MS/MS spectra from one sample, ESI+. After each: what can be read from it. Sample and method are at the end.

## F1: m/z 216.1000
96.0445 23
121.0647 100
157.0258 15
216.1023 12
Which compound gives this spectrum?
Tentative composition C11H15NNaO2+. A better scan would help confirm this. Observed at 0.7 min.
Peaks: 96.0445 C5H6NO+ | 121.0647 C8H9O+ | 157.0258 C8H6NaO2+

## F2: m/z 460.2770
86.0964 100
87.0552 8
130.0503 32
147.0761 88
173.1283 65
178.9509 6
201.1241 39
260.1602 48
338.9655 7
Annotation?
Ion C20H38N5O7+, likely [M+H]+ of C20H37N5O7; structure open. Observed at 2.4 min.
Peaks: 86.0964 C5H12N+ | 87.0552 C3H7N2O+ | 130.0503 C5H8NO3+ | 147.0761 C5H11N2O3+ | 173.1283 C8H17N2O2+ | 201.1241 C9H17N2O3+ | 260.1602 C11H22N3O4+

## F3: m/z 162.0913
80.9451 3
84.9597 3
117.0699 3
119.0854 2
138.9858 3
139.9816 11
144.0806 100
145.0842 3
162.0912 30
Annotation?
Likely Indole-3-ethanol, OCCc1c[nH]c2ccccc12 (C10H11NO, [M+H]+). Observed at 3.2 min.
Peaks: 144.0806 C10H10N+ | 162.0912 C10H12NO+ precursor
Ranked candidates for C10H11NO [M+H]+: Indole-3-ethanol, OCCc1c[nH]c2ccccc12: 0.73 | not listed: 0.27

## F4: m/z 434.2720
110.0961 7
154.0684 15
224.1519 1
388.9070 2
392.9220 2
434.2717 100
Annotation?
Low-mass fragments fit 110.0961 C7H12N+. Formula candidates: C25H40NO3S+, score 0.43. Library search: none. Observed at 3.4 min.

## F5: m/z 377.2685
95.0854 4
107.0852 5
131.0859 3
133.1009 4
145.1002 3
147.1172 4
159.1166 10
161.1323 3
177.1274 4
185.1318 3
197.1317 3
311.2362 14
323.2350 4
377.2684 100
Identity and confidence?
Ion C23H37O4+, likely [M+H]+ of C23H36O4; structure open. Observed at 3.5 min.
Peaks: 95.0854 C7H11+ | 107.0852 C8H11+ | 131.0859 C10H11+ | 133.1009 C10H13+ | 145.1002 C11H13+ | 147.1172 C11H15+ | 159.1166 C12H15+ | 161.1323 C12H17+ | 177.1274 C12H17O+ | 185.1318 C14H17+ | 197.1317 C15H17+ | 311.2362 C22H31O+ | 377.2684 C23H37O4+ precursor

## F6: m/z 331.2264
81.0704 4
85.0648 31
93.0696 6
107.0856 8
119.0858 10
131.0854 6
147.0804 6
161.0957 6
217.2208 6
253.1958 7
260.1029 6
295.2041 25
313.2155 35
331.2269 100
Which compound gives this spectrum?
Ion C21H31O3+, likely [M+H]+ of C21H30O3; structure open. Likely class: Steroids and steroid derivatives. Observed at 3.5 min.
Peaks: 81.0704 C6H9+ | 85.0648 C5H9O+ | 93.0696 C7H9+ | 107.0856 C8H11+ | 119.0858 C9H11+ | 131.0854 C10H11+ | 147.0804 C10H11O+ | 161.0957 C11H13O+ | 253.1958 C19H25+ | 313.2155 C21H29O2+ | 331.2269 C21H31O3+ precursor
Ranked candidates for C21H30O3 [M+H]+: 4beta,5beta-Epoxypregnane-3,20-dione, CC(=O)C1CCC2C3CCC45OC4C(=O)CCC5(C)C3CCC12C: 0.05 | CCC12CC(=O)C3C4CCC(=O)CC4CCC3C1CCC2C(C)=O: 0.05 | 7-Ketopregnenolone, CC(=O)C1CCC2C3C(=O)C=C4CC(O)CCC4(C)C3CCC12C: 0.04 | CC(=O)C1CCC2C3CCC4CC5CCC4(C)C3(O5)C(=O)CC12C: 0.04 | not listed: 0.82

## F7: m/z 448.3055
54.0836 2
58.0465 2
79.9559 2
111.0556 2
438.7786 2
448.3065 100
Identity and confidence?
Tentative composition C26H42NO5+. Observed at 4.4 min.

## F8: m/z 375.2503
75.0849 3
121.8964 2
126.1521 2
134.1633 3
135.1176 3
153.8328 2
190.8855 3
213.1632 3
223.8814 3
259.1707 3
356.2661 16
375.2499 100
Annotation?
Tentative composition C21H36NaO4+. This ion alone may not settle the call. Observed at 4.9 min.

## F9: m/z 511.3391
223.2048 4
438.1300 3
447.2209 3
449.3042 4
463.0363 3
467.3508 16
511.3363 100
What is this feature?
Ion C30H48NaO5+, likely [M+Na]+ of C30H48O5; structure open. A better scan would help confirm this. Observed at 5.1 min.
Peaks: 223.2048 C15H27O+ | 467.3508 C29H48NaO3+ | 511.3363 C30H48NaO5+ precursor
Ranked candidates for C30H48O5 [M+Na]+: euscaphic acid, CC1CCC2(C(=O)O)CCC3(C)C(=CCC4C5(C)CC(O)C(O)C(C)(C)C5CCC43C)C2C1(C)O: 0.30 | Asiatic Acid, CC1CCC2(C(=O)O)CCC3(C)C(=CCC4C5(C)CC(O)C(O)C(C)(CO)C5CCC43C)C2C1C: 0.08 | bayogenin, CC1(C)CCC2(C(=O)O)CCC3(C)C(=CCC4C5(C)CC(O)C(O)C(C)(CO)C5CCC43C)C2C1: 0.04 | not listed: 0.58

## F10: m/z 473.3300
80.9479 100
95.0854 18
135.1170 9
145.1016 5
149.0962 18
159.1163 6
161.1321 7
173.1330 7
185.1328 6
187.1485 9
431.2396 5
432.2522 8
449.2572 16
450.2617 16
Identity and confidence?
Low-mass fragments fit 173.1330 C13H17+, 161.1321 C12H17+, 159.1163 C12H15+, 149.0962 C10H13O+, 145.1016 C11H13+, 135.1170 C10H15+, 95.0854 C7H11+. No formula scored well. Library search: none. Observed at 5.2 min.

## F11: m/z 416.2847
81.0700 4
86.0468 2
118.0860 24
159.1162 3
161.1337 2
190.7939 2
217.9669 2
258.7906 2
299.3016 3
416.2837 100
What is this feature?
Tentative composition C24H40NaO4+. The selected precursor is its M+1 isotope peak. Observed at 5.2 min.

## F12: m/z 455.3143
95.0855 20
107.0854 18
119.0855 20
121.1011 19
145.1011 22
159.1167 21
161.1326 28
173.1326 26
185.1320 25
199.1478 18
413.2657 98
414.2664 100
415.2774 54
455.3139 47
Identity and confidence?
Ion formula C29H43O4+; adduct and structure open. A better scan would help confirm this. Observed at 5.2 min.
Peaks: 95.0855 C7H11+ | 107.0854 C8H11+ | 119.0855 C9H11+ | 121.1011 C9H13+ | 145.1011 C11H13+ | 159.1167 C12H15+ | 161.1326 C12H17+ | 173.1326 C13H17+ | 185.1320 C14H17+ | 199.1478 C15H19+ | 455.3139 C29H43O4+ precursor

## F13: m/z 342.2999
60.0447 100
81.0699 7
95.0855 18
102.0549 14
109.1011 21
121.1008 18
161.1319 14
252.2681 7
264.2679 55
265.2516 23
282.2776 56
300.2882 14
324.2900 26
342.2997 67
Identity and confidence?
Likely the lipid Cer 20:0;O3 (C20H41NO4, [M+H-H2O]+). Observed at 6.4 min.
Peaks: 60.0447 C2H6NO+ | 81.0699 C6H9+ | 95.0855 C7H11+ | 102.0549 C4H8NO2+ | 109.1011 C8H13+ | 121.1008 C9H13+ | 161.1319 C12H17+ | 252.2681 C17H34N+ | 264.2679 C18H34N+ | 265.2516 C18H33O+ | 300.2882 C18H38NO2+ | 324.2900 C20H38NO2+ | 342.2997 C20H40NO3+ precursor

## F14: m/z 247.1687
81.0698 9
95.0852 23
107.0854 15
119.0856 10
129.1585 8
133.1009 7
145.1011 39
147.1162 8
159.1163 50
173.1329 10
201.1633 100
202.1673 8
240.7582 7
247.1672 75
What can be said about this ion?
Mass differences fit CH2O2 to 201.1633. Formula candidates: C16H23O2+, score 0.93. If C16H23O2+: assigned ions: 201.1633 C15H21+, 173.1329 C13H17+, 159.1163 C12H15+, 147.1162 C11H15+, 145.1011 C11H13+, 133.1009 C10H13+, 119.0856 C9H11+, 107.0854 C8H11+, 95.0852 C7H11+, 81.0698 C6H9+. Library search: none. Observed at 6.4 min.

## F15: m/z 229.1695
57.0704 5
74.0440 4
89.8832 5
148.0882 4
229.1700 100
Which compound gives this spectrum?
Ion C15H21N2+, likely [M+H]+ of C15H20N2; structure open. Observed at 6.9 min.

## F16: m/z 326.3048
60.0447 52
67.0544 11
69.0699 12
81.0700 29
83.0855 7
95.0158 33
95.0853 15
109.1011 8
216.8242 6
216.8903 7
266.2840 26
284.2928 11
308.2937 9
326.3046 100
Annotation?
Likely the lipid Cer 20:0;O2 (C20H41NO3, [M+H-H2O]+). Observed at 7.0 min.
Peaks: 60.0447 C2H6NO+ | 67.0544 C5H7+ | 69.0699 C5H9+ | 81.0700 C6H9+ | 83.0855 C6H11+ | 95.0853 C7H11+ | 109.1011 C8H13+ | 266.2840 C18H36N+ | 308.2937 C20H38NO+ | 326.3046 C20H40NO2+ precursor

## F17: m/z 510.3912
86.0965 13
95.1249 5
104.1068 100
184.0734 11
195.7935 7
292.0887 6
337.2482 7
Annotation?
Ion C26H57NO6P+, likely [M+H]+ of C26H56NO6P; structure open. Likely class: Glycerophospholipids. Observed at 7.1 min.
Peaks: 86.0965 C5H12N+ | 104.1068 C5H14NO+ | 184.0734 C5H15NO4P+

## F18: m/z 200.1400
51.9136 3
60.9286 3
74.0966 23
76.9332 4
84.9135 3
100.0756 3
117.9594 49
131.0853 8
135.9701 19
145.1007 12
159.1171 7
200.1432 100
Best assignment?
Low-mass fragments fit 100.0756 C5H10NO+, 74.0966 C4H12N+. No formula scored well. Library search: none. Observed at 7.6 min.

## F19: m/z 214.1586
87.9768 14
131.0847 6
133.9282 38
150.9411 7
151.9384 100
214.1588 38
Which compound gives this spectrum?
Likely inorganic or metal-containing ion. Observed at 7.7 min.

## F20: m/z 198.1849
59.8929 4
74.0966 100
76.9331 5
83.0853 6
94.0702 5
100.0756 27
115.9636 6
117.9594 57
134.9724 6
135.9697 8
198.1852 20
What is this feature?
Ion C12H24NO+, likely [M+H]+ of C12H23NO; structure open. Observed at 8.1 min.
Peaks: 74.0966 C4H12N+ | 83.0853 C6H11+ | 100.0756 C5H10NO+ | 198.1852 C12H24NO+ precursor

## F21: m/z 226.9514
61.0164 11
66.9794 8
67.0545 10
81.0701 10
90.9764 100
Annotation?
Likely salt cluster ion: C3H3O6Na4+. A better scan would help confirm this. Observed at 8.2 min.

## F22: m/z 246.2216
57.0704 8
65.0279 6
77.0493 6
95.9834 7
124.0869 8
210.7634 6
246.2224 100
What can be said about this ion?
Ion formula C17H28N+; adduct and structure open. A better scan would help confirm this. Observed at 8.6 min.

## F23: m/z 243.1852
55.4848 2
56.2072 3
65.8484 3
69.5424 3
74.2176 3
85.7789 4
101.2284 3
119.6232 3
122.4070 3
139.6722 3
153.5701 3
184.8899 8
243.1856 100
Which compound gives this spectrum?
Tentative composition C16H23N2+. This ion alone may not settle the call. Observed at 8.6 min.

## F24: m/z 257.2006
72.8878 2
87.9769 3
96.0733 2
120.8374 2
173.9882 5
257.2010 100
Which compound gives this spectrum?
Tentative composition C17H25N2+. This ion alone may not settle the call. Observed at 8.8 min.

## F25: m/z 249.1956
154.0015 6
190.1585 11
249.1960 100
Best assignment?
Ion C15H25N2O+, likely [M+H]+ of C15H24N2O; structure open. A better scan would help confirm this. Observed at 8.8 min.
Peaks: 190.1585 C13H20N+ | 249.1960 C15H25N2O+ precursor
Ranked candidates for C15H24N2O [M+H]+: Matrine, O=C1CCCC2C3CCCN4CCCC(CN12)C34: 0.19 | not listed: 0.81

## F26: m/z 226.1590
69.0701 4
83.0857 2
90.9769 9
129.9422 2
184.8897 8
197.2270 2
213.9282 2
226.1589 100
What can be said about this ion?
Tentative composition C16H20N+. A better scan would help confirm this. Observed at 9.0 min.

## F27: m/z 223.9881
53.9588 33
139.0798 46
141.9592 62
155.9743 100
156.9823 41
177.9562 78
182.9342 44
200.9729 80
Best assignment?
Likely inorganic or metal-containing ion. Observed at 9.0 min.

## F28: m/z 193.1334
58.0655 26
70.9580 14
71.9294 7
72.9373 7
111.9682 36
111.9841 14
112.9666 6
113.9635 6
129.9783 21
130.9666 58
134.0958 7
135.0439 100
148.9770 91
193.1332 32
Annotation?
Tentative composition C11H17N2O+. A better scan would help confirm this. Much of the strong signal is not assigned to this ion. Observed at 9.1 min.

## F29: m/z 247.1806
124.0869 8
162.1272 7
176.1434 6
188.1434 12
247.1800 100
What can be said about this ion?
Ion C15H23N2O+, likely [M+H]+ of C15H22N2O; structure open. A better scan would help confirm this. Observed at 9.2 min.
Peaks: 162.1272 C11H16N+ | 176.1434 C12H18N+ | 188.1434 C13H18N+ | 247.1800 C15H23N2O+ precursor

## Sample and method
Organism: Rattus norvegicus
MS platform: Q Exactive
Study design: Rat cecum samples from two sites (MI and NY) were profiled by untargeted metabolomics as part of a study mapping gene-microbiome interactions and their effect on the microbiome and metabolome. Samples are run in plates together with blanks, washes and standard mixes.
Material: cecum
Setting: site MI
Extract: 50% MeOH
Method: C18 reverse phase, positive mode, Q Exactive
Data set: CMI - SEED - Cecum Metabolomics
MassIVE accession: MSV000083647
